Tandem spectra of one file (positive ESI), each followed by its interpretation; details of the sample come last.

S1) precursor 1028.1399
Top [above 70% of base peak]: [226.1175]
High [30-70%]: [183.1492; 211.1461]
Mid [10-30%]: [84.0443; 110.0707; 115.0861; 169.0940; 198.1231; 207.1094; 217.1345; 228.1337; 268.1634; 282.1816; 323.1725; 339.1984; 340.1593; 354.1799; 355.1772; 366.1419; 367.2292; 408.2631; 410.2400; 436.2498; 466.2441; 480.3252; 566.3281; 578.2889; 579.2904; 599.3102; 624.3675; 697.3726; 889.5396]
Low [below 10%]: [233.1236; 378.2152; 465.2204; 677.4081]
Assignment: Fragments with one fitting formula: 115.0861 C5H11N2O+, 110.0707 C5H8N3+, 84.0443 C4H6NO+. RT = 314 s

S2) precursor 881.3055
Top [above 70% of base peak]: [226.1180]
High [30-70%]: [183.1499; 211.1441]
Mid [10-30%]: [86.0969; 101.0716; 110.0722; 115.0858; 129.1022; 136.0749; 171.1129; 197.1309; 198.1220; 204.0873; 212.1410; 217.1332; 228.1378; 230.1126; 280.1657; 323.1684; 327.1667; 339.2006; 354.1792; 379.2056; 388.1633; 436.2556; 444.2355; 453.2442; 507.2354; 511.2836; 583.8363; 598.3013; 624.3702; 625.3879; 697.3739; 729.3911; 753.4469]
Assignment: Fragments with one fitting formula: 101.0716 C4H9N2O+, 86.0969 C5H12N+. Often a marker: 86.0969 (leucine or isoleucine immonium); isomers are possible. RT = 302 s

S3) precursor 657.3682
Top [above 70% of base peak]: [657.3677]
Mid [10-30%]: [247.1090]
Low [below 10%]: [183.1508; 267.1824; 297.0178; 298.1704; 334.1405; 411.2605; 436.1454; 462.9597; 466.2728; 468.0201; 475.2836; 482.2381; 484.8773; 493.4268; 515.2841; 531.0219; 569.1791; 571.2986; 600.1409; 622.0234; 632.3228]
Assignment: Tentative composition C28H58NaO15+. Another ion of the same compound would help confirm this. RT = 208 s

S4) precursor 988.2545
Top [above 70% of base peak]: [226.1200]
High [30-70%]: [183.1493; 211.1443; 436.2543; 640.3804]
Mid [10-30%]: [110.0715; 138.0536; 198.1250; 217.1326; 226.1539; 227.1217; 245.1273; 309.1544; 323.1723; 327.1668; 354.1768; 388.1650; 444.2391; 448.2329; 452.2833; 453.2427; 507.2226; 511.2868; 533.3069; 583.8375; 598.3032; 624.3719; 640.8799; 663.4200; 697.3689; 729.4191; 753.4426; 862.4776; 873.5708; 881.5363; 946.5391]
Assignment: Fragments with one fitting formula: 110.0715 C5H8N3+. RT = 301 s

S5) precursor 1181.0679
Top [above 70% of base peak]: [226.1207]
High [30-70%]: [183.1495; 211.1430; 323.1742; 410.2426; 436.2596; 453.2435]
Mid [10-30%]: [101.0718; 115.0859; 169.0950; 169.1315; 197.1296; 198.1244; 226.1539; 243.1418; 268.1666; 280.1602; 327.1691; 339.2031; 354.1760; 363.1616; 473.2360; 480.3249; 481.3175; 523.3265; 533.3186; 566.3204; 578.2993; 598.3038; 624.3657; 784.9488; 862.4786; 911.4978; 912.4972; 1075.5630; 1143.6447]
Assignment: Fragments with one fitting formula: 115.0859 C5H11N2O+, 101.0718 C4H9N2O+. RT = 328 s

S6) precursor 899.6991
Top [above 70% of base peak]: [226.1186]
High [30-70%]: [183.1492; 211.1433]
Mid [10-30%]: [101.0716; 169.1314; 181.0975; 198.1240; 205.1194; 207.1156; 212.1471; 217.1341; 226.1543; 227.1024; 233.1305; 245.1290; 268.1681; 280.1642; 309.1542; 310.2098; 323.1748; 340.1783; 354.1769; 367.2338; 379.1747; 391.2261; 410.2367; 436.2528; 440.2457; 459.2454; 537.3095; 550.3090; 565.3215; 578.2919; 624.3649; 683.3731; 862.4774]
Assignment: Fragments with one fitting formula: 101.0716 C4H9N2O+. RT = 321 s

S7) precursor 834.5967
Top [above 70% of base peak]: [264.2677]
High [30-70%]: [184.0761; 492.4769]
Mid [10-30%]: [236.2430; 265.2708; 282.2846; 365.0995; 474.4664; 493.4842; 652.6012; 653.5829; 776.5899; 777.5986; 816.6013]
Low [below 10%]: [107.0885; 143.1113; 185.0778; 224.2406; 252.2797; 264.1460; 283.2865; 288.2748; 385.2683; 461.2125; 475.4713; 476.4904; 494.1641; 577.5109; 578.5256; 605.1514; 654.5820; 745.4685; 778.6069; 817.5715]
Assignment: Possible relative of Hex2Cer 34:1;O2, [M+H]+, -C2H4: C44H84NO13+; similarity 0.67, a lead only. RT = 543 s

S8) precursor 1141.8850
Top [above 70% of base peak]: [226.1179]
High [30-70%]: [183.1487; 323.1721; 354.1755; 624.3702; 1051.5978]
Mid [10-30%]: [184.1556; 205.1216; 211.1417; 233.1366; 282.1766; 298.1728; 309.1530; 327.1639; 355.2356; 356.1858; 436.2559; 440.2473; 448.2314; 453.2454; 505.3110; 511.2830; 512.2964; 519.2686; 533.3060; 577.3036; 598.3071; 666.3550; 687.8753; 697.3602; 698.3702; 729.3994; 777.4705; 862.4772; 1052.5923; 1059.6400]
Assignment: No confident match or formula. RT = 292 s

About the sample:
Organism: Homo sapiens
Instrument: maXis
Extract: methanol-water (4:1)
Material: breast milk
Clinical group: healthy
Method: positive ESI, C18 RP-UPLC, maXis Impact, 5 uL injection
Keywords: breast milk, GNPS, SEED CMI
